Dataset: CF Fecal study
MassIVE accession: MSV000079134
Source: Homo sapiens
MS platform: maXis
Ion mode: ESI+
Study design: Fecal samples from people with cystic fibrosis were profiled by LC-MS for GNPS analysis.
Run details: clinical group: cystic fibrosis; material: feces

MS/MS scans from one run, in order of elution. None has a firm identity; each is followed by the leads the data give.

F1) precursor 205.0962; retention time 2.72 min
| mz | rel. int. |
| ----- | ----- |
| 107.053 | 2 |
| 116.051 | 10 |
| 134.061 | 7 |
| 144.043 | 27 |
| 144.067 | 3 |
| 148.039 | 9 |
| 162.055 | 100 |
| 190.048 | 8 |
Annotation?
Tentative formulas, best first: C11H13N2O2+ (49% of fragment height). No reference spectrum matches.

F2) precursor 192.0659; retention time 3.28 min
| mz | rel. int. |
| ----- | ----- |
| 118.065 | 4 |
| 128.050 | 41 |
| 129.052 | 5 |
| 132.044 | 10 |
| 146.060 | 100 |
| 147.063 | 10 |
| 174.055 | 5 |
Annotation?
[M+H]+ of C10H9NO3, probably (2-oxo-2,3-dihydro-1H-indol-3-yl)acetic acid, O=C(O)CC1C(O)=Nc2ccccc21.
Candidates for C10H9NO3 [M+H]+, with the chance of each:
  (2-oxo-2,3-dihydro-1H-indol-3-yl)acetic acid, O=C(O)CC1C(O)=Nc2ccccc21 88%
  not listed 12%
Peaks:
  174.055 C10H8NO2+ (H2O lost)
  146.060 C9H8NO+ (CH2O2 lost)
  132.044 C8H6NO+ from *C1C(O)=Nc2ccccc21
  128.050 C9H6N+ (CH2O2 + H2O lost)

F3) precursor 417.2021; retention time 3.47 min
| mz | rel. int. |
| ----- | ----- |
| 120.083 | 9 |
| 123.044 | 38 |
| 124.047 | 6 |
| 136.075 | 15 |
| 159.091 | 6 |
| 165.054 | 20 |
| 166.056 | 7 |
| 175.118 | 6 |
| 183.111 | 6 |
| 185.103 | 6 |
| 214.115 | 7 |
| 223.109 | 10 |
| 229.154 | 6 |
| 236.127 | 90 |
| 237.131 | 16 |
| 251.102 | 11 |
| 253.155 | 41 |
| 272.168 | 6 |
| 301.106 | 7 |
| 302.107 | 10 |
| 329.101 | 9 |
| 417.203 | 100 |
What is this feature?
Likely formula C22H28N2O6 ([M+H]+, ion C22H29N2O6+).
Candidates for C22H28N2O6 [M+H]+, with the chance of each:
  O=C(CCc1ccc(O)c(O)c1)NCCCCNC(=O)CCc1ccc(O)c(O)c1 (in silico) 21%
  O=C(CCc1ccc(O)cc1O)NCCCCNC(=O)CCc1ccc(O)cc1O 4%
  not listed 75%
Peaks:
  417.203 C22H29N2O6+ precursor
  329.101 C18H17O6+ (C4H12N2 lost)
  302.107 C19H14N2O2+•
  301.106 C17H17O5+
  253.155 C13H21N2O3+
  251.102 C12H15N2O4+
  236.127 C13H18NO3+
  229.154 C11H21N2O3+
  223.109 C11H15N2O3+
  165.054 C9H9O3+
  159.091 C10H11N2+
  136.075 C8H10NO+
  123.044 C7H7O2+

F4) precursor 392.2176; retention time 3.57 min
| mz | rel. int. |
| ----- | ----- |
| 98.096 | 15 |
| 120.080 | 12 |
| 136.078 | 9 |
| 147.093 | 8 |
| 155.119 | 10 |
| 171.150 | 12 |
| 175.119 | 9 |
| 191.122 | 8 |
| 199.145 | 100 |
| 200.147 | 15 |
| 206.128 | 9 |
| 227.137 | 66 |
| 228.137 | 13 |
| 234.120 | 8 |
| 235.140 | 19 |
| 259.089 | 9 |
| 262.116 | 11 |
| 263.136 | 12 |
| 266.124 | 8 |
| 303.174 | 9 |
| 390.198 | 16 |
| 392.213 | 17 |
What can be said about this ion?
Fragments with one fitting formula: 171.150 C9H19N2O+, 155.119 C8H15N2O+, 98.096 C6H12N+. No confident formula. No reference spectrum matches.

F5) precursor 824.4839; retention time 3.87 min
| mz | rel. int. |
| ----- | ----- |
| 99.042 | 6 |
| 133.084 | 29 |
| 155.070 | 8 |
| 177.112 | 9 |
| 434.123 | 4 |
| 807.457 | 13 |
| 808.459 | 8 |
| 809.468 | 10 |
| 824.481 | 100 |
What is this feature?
Ion formula probably C36H74NO19+.

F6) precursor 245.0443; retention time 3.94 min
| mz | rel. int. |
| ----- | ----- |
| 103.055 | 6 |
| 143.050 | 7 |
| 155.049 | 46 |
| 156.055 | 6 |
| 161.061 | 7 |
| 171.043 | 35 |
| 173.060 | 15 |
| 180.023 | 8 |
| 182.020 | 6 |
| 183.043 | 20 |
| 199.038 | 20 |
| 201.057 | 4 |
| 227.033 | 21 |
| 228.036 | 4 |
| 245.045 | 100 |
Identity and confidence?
Likely Urolithin C, O=c1oc2cc(O)ccc2c2cc(O)c(O)cc12 or a close isomer (C13H8O5, [M+H]+).
Candidates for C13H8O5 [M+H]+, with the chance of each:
  Urolithin C, O=c1oc2cc(O)ccc2c2cc(O)c(O)cc12 37%
  4,9,10-trihydroxybenzo[c]chromen-6-one, O=c1oc2c(O)cccc2c2c(O)c(O)ccc12 5%
  not listed 58%
Peaks:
  245.045 C13H9O5+ precursor
  227.033 C13H7O4+ (H2O lost)
  199.038 C12H7O3+ (CH2O2 lost)
  183.043 C12H7O2+ (CH2O3 lost)
  182.020 C8H6O5+•
  173.060 C11H9O2+ (C2O3 lost)
  171.043 C11H7O2+ (C2H2O3 lost)
  161.061 C10H9O2+ (C3O3 lost)
  155.049 C11H7O+ (C2H2O4 lost)
  143.050 C10H7O+

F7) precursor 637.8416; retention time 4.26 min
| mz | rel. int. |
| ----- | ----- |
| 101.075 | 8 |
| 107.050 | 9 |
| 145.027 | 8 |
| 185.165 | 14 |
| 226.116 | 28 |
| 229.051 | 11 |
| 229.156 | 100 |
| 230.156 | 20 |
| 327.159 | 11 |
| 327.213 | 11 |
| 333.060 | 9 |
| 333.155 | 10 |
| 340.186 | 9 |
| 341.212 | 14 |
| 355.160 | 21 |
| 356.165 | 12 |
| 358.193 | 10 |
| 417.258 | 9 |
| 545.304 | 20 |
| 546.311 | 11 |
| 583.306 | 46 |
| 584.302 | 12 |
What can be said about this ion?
Fragments with one fitting formula: 107.050 C7H7O+. No confident formula. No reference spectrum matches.

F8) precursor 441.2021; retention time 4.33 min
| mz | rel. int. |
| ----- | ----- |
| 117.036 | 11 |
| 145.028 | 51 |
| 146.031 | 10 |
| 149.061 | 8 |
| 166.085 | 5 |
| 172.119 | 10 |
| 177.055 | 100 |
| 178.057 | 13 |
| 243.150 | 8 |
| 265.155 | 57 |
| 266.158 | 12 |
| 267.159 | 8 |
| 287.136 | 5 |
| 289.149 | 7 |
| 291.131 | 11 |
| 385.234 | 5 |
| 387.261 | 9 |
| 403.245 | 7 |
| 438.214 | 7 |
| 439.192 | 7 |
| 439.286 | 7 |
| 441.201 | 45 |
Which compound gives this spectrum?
[M+H]+ of C24H28N2O6, probably Diferuloyl putrescine, COc1cc(C=CC(=O)NCCCCNC(=O)C=Cc2ccc(O)c(OC)c2)ccc1O. Likely class: Cinnamic acids and derivatives.
Candidates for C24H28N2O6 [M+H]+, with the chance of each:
  Diferuloyl putrescine, COc1cc(C=CC(=O)NCCCCNC(=O)C=Cc2ccc(O)c(OC)c2)ccc1O 89%
  not listed 11%
Peaks:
  441.201 C24H29N2O6+ precursor
  265.155 C14H21N2O3+ from *NCCCCNC(=O)C=Cc1ccc(O)c(OC)c1
  243.150 C15H19N2O+
  177.055 C10H9O3+ feruloyl acylium
  166.085 C9H12NO2+
  145.028 C9H5O2+

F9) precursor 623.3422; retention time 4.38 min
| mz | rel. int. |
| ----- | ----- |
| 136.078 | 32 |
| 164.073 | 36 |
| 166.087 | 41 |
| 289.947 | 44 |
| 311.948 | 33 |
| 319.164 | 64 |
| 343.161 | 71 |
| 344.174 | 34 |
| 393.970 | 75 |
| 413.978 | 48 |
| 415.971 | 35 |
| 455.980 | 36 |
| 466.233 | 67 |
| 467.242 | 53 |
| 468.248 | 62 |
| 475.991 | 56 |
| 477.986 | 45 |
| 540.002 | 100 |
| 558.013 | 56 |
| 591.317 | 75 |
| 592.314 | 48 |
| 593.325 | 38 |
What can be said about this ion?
Losses from the precursor: CH4O to 591.317. Fragments with one fitting formula: 166.087 C9H12NO2+. No confident formula. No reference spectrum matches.

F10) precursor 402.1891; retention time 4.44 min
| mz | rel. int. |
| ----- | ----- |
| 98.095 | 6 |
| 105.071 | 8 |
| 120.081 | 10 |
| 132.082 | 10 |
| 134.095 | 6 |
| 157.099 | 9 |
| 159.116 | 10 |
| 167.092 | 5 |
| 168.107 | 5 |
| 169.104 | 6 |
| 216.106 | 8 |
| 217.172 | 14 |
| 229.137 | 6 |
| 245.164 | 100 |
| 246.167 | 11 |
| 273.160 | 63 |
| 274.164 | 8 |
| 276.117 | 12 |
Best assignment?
Fragments with one fitting formula: 120.081 C8H10N+, 105.071 C8H9+, 98.095 C6H12N+. No confident formula. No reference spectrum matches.

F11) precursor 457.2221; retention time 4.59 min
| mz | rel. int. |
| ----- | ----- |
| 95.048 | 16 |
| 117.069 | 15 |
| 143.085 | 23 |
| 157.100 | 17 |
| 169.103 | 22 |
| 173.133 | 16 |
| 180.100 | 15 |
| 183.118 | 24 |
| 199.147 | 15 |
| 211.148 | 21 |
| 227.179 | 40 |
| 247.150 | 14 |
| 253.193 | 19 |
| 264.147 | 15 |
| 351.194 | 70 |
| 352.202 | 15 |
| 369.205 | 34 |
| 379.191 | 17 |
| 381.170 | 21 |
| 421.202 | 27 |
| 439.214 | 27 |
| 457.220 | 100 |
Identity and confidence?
Ion formula probably C26H33O7+.
Candidates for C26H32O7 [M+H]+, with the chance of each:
  CC(=O)OC1C(c2ccc(=O)oc2)C2(C)CCC3C(CCC4CC(O)CCC43C=O)C23OC13 10%
  not listed 90%
Peaks:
  457.220 C26H33O7+ precursor
  439.214 C26H31O6+ (H2O lost)
  421.202 C26H29O5+ (2 H2O lost)
  381.170 C23H25O5+ (C3H8O2 lost)
  379.191 C24H27O4+ (C2H6O3 lost)
  369.205 C23H29O4+ (C3H4O3 lost)
  352.202 C23H28O3+•
  351.194 C23H27O3+
  247.150 C19H19+
  227.179 C17H23+
  211.148 C16H19+
  199.147 C15H19+
  183.118 C14H15+
  173.133 C13H17+
  157.100 C12H13+
  143.085 C11H11+
  117.069 C9H9+
  95.048 C6H7O+

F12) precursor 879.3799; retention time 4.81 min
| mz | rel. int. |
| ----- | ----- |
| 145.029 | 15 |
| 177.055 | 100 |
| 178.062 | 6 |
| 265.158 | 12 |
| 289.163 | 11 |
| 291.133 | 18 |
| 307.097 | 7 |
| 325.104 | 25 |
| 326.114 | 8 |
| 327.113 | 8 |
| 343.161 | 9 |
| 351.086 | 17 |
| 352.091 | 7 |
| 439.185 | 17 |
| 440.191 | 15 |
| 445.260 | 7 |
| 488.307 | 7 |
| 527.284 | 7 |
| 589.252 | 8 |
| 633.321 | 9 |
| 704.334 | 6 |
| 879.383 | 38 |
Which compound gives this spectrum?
Likely formula C48H54N4O12 ([M+H]+, ion C48H55N4O12+).
Peaks:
  879.383 C48H55N4O12+ precursor
  440.191 C21H30NO9+
  326.114 C17H16N3O4+
  291.133 C15H19N2O4+
  265.158 C19H21O+
  178.062 C8H8N3O2+
  177.055 C10H9O3+
  145.029 C9H5O2+

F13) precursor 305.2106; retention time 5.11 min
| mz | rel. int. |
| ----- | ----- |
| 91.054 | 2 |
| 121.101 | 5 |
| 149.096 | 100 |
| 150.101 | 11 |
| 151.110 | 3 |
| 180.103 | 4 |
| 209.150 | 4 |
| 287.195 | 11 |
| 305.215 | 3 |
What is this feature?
Likely formula C19H28O3 ([M+H]+, ion C19H29O3+).
Peaks:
  305.215 C19H29O3+ precursor
  149.096 C10H13O+
  121.101 C9H13+

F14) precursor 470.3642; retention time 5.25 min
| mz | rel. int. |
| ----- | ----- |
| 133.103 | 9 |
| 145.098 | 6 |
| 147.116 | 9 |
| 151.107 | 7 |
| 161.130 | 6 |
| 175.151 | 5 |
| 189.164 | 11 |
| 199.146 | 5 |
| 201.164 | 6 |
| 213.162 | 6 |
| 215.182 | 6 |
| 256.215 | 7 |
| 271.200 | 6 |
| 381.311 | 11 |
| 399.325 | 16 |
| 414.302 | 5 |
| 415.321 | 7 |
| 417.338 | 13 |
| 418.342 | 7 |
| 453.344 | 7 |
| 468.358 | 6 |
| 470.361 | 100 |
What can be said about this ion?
Ion formula probably C30H48NO3+.

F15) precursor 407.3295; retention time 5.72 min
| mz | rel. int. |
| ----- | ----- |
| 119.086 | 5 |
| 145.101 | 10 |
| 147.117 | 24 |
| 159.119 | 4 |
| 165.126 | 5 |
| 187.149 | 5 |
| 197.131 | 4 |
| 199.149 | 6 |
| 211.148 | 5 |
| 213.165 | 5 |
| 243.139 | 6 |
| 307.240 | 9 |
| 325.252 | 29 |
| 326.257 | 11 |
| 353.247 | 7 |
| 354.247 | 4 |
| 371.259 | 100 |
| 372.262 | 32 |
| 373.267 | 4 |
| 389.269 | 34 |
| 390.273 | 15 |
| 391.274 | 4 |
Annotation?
Fragments with one fitting formula: 147.117 C11H15+, 145.101 C11H13+, 119.086 C9H11+. No confident formula. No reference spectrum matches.
